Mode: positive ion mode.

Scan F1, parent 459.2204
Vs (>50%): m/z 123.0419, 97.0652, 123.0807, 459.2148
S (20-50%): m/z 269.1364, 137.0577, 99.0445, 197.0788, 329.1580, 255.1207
Fragments with one fitting formula: 99.0445 C5H7O2+, 97.0652 C6H9O+. No formula scored well. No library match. RT 6.7 min.

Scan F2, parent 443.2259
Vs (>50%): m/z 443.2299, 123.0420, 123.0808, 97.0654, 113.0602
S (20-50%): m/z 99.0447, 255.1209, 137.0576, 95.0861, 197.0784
Fragments with one fitting formula: 113.0602 C6H9O2+, 99.0447 C5H7O2+, 97.0654 C6H9O+, 95.0861 C7H11+. No formula scored well. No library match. RT 6.9 min.

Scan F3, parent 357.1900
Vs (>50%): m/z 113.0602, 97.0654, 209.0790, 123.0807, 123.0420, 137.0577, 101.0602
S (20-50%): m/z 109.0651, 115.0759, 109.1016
Fragments with one fitting formula: 115.0759 C6H11O2+, 113.0602 C6H9O2+, 109.1016 C8H13+, 109.0651 C7H9O+, 101.0602 C5H9O2+, 97.0654 C6H9O+. No formula scored well. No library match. RT 7.2 min.

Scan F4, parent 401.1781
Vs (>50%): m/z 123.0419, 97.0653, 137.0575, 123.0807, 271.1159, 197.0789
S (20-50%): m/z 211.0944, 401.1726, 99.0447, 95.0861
Best ion formula, uncertain: C17H30NaO9+. RT 7.2 min.
Annotated peaks: 95.0861 = C7H11+; 97.0653 = C6H9O+; 99.0447 = C5H7O2+; 197.0789 = C8H14NaO4+; 211.0944 = C9H16NaO4+; 271.1159 = C11H20NaO6+

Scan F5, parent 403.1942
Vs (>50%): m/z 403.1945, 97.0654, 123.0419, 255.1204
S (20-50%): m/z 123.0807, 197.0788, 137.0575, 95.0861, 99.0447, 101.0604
Fragments with one fitting formula: 101.0604 C5H9O2+, 99.0447 C5H7O2+, 97.0654 C6H9O+, 95.0861 C7H11+. No formula scored well. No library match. RT 7.4 min.

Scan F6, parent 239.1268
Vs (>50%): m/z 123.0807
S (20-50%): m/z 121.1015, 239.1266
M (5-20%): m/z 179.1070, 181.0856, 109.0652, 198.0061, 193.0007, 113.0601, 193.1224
Ion formula C13H19O4+; adduct and structure open. This scan alone may not settle the call. RT 7.7 min.
Annotated peaks: 109.0652 = C7H9O+; 113.0601 = C6H9O2+; 181.0856 = C10H13O3+ (loss of C3H6O); 193.1224 = C12H17O2+ (loss of CH2O2); 239.1266 = C13H19O4+ (precursor)

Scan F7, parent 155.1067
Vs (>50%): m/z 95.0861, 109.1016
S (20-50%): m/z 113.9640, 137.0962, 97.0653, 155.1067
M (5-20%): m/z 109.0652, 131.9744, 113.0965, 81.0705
Ion formula C9H15O2+; adduct and structure open. This scan alone may not settle the call. RT 7.7 min.
Annotated peaks: 81.0705 = C6H9+ (loss of C3H6O2); 95.0861 = C7H11+ (loss of C2H4O2); 97.0653 = C6H9O+ (loss of C3H6O); 109.0652 = C7H9O+ (loss of C2H6O); 109.1016 = C8H13+ (loss of CH2O2); 113.0965 = C7H13O+ (loss of C2H2O); 155.1067 = C9H15O2+ (precursor)

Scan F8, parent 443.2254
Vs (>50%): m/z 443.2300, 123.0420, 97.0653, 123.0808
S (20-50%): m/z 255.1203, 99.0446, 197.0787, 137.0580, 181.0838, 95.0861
Fragments with one fitting formula: 99.0446 C5H7O2+, 97.0653 C6H9O+, 95.0861 C7H11+. Tentative formulas, best first: C20H36NaO9+ (96% of fragment height). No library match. RT 7.7 min.

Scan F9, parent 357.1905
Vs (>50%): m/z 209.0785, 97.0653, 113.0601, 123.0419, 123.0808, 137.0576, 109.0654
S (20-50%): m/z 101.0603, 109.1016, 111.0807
Fragments with one fitting formula: 113.0601 C6H9O2+, 111.0807 C7H11O+, 109.1016 C8H13+, 109.0654 C7H9O+, 101.0603 C5H9O2+, 97.0653 C6H9O+. No formula scored well. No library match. RT 7.8 min.

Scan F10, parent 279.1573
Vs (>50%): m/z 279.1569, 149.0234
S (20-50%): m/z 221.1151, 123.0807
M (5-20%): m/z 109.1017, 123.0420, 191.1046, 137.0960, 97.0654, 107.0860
Fragments with one fitting formula: 109.1017 C8H13+, 107.0860 C8H11+, 97.0654 C6H9O+. No formula scored well. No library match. RT 7.8 min.

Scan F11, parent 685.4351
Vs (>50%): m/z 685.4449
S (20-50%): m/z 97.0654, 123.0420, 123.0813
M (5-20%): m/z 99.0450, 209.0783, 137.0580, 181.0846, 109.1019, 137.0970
Fragments with one fitting formula: 109.1019 C8H13+, 97.0654 C6H9O+. No formula scored well. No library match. RT 7.8 min.

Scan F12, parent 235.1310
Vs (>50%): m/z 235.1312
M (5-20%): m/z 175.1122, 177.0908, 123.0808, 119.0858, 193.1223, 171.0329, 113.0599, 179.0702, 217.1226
Best ion formula, uncertain: C12H20NaO3+. The call may need more than this one scan. RT 7.9 min.
Annotated peaks: 113.0599 = C6H9O2+; 119.0858 = C9H11+; 175.1122 = C12H15O+ (loss of H5NaO2); 193.1223 = C12H17O2+ (loss of H3NaO); 235.1312 = C12H20NaO3+ (precursor)

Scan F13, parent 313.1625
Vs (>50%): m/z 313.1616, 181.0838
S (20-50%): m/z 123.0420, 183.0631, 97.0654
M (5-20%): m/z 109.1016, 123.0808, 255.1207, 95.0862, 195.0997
Ion C14H26NaO6+, likely [M+Na]+ of C14H26O6; structure open. RT 7.9 min.
Annotated peaks: 95.0862 = C7H11+; 97.0654 = C6H9O+; 109.1016 = C8H13+; 181.0838 = C8H14NaO3+; 183.0631 = C7H12NaO4+; 195.0997 = C9H16NaO3+; 255.1207 = C11H20NaO5+ (loss of C3H6O); 313.1616 = C14H26NaO6+ (precursor)

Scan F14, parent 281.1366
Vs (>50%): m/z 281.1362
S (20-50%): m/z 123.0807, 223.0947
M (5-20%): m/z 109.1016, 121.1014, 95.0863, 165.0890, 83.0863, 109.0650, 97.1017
Fragments with one fitting formula: 109.1016 C8H13+, 109.0650 C7H9O+, 97.1017 C7H13+, 95.0863 C7H11+. Tentative formulas, best first: C13H22NaO5+ (82% of fragment height). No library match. RT 8.1 min.

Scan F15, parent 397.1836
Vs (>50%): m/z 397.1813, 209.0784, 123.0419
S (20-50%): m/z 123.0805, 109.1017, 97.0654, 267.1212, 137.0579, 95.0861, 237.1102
Fragments with one fitting formula: 109.1017 C8H13+, 97.0654 C6H9O+, 95.0861 C7H11+. Tentative formulas, best first: C18H30NaO8+ (93% of fragment height). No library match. RT 8.3 min.

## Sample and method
Instrument: Q Exactive
This injection: run type: blank; method: C18 reverse phase, ESI positive, Q Exactive, microflow
Study: 09182020 Mouse diet study microflow
